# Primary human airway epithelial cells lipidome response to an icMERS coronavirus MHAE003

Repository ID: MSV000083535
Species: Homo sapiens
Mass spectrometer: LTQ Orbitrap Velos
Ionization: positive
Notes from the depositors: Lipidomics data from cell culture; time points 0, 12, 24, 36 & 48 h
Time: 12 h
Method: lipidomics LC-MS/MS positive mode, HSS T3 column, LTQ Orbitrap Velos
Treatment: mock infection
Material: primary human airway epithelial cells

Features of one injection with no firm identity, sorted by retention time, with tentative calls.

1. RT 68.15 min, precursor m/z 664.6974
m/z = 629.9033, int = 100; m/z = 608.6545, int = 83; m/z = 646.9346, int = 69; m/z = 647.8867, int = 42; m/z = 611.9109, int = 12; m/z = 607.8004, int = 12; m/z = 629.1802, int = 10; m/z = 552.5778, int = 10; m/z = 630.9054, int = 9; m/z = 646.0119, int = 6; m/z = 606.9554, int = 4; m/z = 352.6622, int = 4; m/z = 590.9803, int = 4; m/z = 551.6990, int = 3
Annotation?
Likely inorganic or metal-containing ion. (p = 0.80)

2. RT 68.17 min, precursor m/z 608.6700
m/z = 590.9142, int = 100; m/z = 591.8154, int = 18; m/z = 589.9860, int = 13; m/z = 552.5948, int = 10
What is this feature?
Ion formula probably C41H86NO+.

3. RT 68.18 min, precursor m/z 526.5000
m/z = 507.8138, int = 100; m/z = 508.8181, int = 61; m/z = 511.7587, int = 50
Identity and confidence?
Likely inorganic or metal-containing ion. This scan alone may not settle the call. (p = 0.77)
